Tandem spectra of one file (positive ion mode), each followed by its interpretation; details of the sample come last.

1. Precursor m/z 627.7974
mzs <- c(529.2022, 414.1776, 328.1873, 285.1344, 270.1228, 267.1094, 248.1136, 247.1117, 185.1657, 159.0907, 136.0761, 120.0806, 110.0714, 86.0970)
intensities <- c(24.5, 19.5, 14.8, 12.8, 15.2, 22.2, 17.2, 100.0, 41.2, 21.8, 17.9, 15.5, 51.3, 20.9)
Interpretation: Fragments with one fitting formula: 86.0970 C5H12N+. Often a marker: 86.0970 (leucine or isoleucine immonium); isomers are possible. Elutes at 4.5 min.

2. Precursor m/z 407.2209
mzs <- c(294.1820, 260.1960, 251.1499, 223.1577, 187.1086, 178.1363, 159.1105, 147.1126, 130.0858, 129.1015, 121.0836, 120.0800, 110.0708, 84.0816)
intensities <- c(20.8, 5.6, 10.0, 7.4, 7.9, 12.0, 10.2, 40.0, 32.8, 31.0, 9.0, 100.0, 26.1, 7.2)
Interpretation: Fragments with one fitting formula: 84.0816 C5H10N+. Elutes at 1.9 min.

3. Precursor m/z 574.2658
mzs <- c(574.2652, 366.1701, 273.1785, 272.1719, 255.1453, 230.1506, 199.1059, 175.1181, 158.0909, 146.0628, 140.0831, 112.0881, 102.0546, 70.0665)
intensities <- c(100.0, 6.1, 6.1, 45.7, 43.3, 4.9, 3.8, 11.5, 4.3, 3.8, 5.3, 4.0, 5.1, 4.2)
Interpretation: Fragments with one fitting formula: 102.0546 C4H8NO2+, 70.0665 C4H8N+. Elutes at 1.9 min.

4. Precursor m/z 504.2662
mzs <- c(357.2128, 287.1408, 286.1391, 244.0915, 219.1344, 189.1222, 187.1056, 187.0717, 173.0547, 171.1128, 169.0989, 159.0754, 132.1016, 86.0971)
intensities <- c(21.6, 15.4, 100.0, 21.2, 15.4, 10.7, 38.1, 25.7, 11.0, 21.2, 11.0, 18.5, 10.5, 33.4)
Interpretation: Fragments with one fitting formula: 86.0971 C5H12N+. Often a marker: 86.0971 (leucine or isoleucine immonium); isomers are possible. Elutes at 1.7 min.

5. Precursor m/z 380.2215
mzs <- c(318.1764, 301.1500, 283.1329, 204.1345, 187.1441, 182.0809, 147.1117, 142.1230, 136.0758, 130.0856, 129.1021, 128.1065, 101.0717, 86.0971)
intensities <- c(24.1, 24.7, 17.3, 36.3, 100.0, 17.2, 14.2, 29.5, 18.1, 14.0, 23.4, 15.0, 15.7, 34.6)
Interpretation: Fragments with one fitting formula: 147.1117 C6H15N2O2+, 101.0717 C4H9N2O+, 86.0971 C5H12N+. Often a marker: 86.0971 (leucine or isoleucine immonium); isomers are possible. Elutes at 1.5 min.

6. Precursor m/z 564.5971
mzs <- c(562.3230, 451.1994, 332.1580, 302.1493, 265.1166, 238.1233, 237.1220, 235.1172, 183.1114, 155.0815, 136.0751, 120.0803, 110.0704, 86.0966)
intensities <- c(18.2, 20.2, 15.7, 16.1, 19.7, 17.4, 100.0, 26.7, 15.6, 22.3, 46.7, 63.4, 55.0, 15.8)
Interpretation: Fragments with one fitting formula: 86.0966 C5H12N+. Often a marker: 86.0966 (leucine or isoleucine immonium); isomers are possible. Elutes at 3.8 min.

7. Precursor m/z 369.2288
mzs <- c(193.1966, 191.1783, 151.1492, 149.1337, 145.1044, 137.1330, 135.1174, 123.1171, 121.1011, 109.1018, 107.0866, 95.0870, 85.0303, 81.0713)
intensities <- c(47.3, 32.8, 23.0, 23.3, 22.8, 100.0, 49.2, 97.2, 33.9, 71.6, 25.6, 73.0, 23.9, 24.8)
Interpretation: Losses from the precursor: C6H8O6 to 193.1966. Candidate ion formulas, none certain: C20H33O6+ (89% of fragment height); C21H29N4O2+ (89% of fragment height). Under C20H33O6+: peaks explained: 193.1966 C14H25+, 191.1783 C14H23+, 151.1492 C11H19+, 149.1337 C11H17+, 137.1330 C10H17+, 135.1174 C10H15+, 123.1171 C9H15+, 121.1011 C9H13+, 109.1018 C8H13+, 107.0866 C8H11+, 95.0870 C7H11+, 85.0303 C4H5O2+, 81.0713 C6H9+. Elutes at 5.7 min.

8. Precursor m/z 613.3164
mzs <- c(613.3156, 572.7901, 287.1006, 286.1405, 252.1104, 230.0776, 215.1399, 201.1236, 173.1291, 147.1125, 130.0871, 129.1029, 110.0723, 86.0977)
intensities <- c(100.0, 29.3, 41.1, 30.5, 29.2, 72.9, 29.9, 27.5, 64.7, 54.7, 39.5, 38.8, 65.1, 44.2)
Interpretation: Fragments with one fitting formula: 86.0977 C5H12N+. Elutes at 3.3 min.

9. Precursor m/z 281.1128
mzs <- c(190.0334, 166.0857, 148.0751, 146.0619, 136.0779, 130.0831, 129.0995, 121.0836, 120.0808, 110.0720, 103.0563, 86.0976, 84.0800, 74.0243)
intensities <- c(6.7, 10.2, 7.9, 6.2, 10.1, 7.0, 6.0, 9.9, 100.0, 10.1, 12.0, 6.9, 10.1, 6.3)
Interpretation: Tentatively beta-aspartyl-phenylalanine, NC(CC(=O)NC(Cc1ccccc1)C(=O)O)C(=O)O (C13H16N2O5, [M+H]+). Elutes at 1.2 min.
Structure candidates for C13H16N2O5 [M+H]+, most likely first: beta-aspartyl-phenylalanine, NC(CC(=O)NC(Cc1ccccc1)C(=O)O)C(=O)O: 0.51; Asp-Phe, NC(CC(=O)O)C(=O)NC(Cc1ccccc1)C(=O)O: 0.06; other: 0.43
Peak formulas, by exact mass: m/z 74.0243 C2H4NO2+; m/z 84.0800 C5H10N+; m/z 86.0976 C5H12N+; m/z 103.0563 C8H7+; m/z 136.0779 C8H10NO+; m/z 146.0619 C9H8NO+; m/z 148.0751 C9H10NO+; m/z 166.0857 C9H12NO2+

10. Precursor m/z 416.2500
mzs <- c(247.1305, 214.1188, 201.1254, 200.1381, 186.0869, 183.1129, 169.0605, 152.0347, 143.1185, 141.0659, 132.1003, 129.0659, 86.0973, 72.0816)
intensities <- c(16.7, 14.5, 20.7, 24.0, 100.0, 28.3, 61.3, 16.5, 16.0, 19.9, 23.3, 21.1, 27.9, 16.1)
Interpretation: Fragments with one fitting formula: 86.0973 C5H12N+, 72.0816 C4H10N+. Often a marker: 86.0973 (leucine or isoleucine immonium); isomers are possible. Elutes at 2.4 min.

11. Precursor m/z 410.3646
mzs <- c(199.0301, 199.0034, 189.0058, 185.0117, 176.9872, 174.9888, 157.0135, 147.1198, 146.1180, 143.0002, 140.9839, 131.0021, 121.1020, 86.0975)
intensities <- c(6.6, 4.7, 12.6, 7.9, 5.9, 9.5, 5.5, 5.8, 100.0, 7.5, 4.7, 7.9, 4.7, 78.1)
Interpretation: Tentatively CCCCCCCCC=CCCCCCCCC(=O)NC(CC(C)C)C(=O)OC or a related isomer (C25H47NO3, [M+H]+). Likely class: Carboxylic acids and derivatives. Elutes at 9.1 min.
Structure candidates for C25H47NO3 [M+H]+, most likely first: CCCCCCCCC=CCCCCCCCC(=O)NC(CC(C)C)C(=O)OC: 0.57; other: 0.43
Peak formulas, by exact mass: m/z 86.0975 C5H12N+; m/z 121.1020 C9H13+; m/z 146.1180 C7H16NO2+

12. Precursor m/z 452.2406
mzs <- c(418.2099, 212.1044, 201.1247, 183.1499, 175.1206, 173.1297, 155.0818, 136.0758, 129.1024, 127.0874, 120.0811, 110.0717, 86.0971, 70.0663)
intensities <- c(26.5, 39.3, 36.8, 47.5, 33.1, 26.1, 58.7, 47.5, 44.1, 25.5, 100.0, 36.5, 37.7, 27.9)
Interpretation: Best ion formula, uncertain: C20H35N3NaO7+. Another ion of the same compound would help confirm this. Elutes at 3.0 min.
Peak formulas, by exact mass: m/z 70.0663 C4H8N+; m/z 86.0971 C5H12N+; m/z 110.0717 C5H8N3+; m/z 127.0874 C6H11N2O+; m/z 136.0758 C8H10NO+; m/z 175.1206 C9H16N2Na+; m/z 183.1499 C10H19N2O+

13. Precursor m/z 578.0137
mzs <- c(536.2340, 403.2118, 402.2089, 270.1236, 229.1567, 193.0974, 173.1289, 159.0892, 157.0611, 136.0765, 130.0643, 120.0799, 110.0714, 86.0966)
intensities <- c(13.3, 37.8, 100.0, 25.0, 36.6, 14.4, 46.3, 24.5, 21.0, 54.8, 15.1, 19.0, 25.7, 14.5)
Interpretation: Fragments with one fitting formula: 86.0966 C5H12N+. Elutes at 4.6 min.

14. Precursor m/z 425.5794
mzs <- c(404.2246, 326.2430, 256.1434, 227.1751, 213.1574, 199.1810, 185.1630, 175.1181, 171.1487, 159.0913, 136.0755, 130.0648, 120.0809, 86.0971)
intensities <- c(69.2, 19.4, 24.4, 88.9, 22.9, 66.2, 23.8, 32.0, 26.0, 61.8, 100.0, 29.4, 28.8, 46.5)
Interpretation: Fragments with one fitting formula: 86.0971 C5H12N+. Often a marker: 86.0971 (leucine or isoleucine immonium); isomers are possible. Elutes at 4.0 min.

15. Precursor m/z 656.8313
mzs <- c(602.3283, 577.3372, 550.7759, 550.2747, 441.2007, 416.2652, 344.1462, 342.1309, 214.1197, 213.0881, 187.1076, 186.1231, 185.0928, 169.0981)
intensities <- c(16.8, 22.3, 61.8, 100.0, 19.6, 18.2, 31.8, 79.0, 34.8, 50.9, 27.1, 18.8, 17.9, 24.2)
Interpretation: Not annotated. Elutes at 3.1 min.

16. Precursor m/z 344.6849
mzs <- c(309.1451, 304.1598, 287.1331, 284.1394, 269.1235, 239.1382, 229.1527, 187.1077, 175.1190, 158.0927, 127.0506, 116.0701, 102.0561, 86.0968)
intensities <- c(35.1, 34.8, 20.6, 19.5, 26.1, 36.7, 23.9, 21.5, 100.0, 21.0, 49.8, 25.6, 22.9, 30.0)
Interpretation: Fragments with one fitting formula: 116.0701 C5H10NO2+, 102.0561 C4H8NO2+, 86.0968 C5H12N+. Often a marker: 86.0968 (leucine or isoleucine immonium); isomers are possible. Elutes at 1.1 min.

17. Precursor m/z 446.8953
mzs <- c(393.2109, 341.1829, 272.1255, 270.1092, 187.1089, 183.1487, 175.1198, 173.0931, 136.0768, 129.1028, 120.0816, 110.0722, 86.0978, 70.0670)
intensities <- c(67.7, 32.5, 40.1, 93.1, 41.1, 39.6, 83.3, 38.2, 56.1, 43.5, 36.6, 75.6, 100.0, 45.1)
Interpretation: Fragments with one fitting formula: 86.0978 C5H12N+, 70.0670 C4H8N+. Often a marker: 86.0978 (leucine or isoleucine immonium), 70.0670 (proline immonium); isomers are possible. Elutes at 3.1 min.

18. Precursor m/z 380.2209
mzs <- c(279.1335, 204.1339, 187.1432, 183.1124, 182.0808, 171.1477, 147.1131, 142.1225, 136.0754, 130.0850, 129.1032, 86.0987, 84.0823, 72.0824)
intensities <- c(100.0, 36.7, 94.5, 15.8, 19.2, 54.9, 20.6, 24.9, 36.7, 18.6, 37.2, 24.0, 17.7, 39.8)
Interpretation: Tentatively Val-Val-Tyr, CC(C)C(N)C(=O)NC(C(=O)NC(Cc1ccc(O)cc1)C(=O)O)C(C)C or a related isomer (C19H29N3O5, [M+H]+). A better scan would help confirm this. Elutes at 2.2 min.
Structure candidates for C19H29N3O5 [M+H]+, most likely first: Val-Val-Tyr, CC(C)C(N)C(=O)NC(C(=O)NC(Cc1ccc(O)cc1)C(=O)O)C(C)C: 0.63; other: 0.37
Peak formulas, by exact mass: m/z 72.0824 C4H10N+; m/z 84.0823 C5H10N+; m/z 130.0850 C6H12NO2+; m/z 136.0754 C8H10NO+; m/z 142.1225 C8H16NO+; m/z 147.1131 C6H15N2O2+; m/z 171.1477 C9H19N2O+; m/z 182.0808 C9H12NO3+; m/z 183.1124 C9H15N2O2+; m/z 187.1432 C9H19N2O2+; m/z 204.1339 C8H18N3O3+; m/z 279.1335 C14H19N2O4+

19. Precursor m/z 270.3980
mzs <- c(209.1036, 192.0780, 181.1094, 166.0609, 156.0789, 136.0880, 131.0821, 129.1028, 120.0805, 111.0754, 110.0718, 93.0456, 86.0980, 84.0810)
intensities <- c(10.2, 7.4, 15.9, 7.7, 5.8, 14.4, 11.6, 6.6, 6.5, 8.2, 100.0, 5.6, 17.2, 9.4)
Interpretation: No confident match or formula. Elutes at 3.3 min.

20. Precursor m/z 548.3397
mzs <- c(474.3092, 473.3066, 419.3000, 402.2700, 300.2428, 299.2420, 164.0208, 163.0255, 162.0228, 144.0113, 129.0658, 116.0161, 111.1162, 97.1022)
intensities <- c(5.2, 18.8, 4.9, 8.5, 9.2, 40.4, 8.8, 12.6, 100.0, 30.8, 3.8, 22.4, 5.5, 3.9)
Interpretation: Losses from the precursor: C2H5NO2 to 473.3066. Fragments with one fitting formula: 111.1162 C8H15+. Elutes at 5.9 min.

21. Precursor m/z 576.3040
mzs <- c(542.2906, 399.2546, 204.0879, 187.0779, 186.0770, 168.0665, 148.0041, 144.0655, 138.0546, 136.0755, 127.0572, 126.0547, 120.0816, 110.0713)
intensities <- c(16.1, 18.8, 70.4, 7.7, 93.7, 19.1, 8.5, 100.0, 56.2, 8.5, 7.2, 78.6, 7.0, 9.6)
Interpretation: Best ion formula, uncertain: C27H46NO12+. Elutes at 5.0 min.
Peak formulas, by exact mass: m/z 126.0547 C6H8NO2+; m/z 136.0755 C8H10NO+; m/z 138.0546 C7H8NO2+; m/z 144.0655 C6H10NO3+; m/z 168.0665 C8H10NO3+; m/z 186.0770 C8H12NO4+; m/z 204.0879 C8H14NO5+; m/z 399.2546 C25H35O4+

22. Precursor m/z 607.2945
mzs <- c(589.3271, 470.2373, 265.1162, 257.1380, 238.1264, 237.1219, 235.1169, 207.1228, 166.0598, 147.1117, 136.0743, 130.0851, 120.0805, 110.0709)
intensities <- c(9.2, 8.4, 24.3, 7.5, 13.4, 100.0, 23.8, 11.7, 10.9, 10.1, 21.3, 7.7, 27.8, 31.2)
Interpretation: Fragments with one fitting formula: 147.1117 C6H15N2O2+. Elutes at 3.7 min.

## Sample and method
Species: Mus musculus
Acquired on: impact
Preparation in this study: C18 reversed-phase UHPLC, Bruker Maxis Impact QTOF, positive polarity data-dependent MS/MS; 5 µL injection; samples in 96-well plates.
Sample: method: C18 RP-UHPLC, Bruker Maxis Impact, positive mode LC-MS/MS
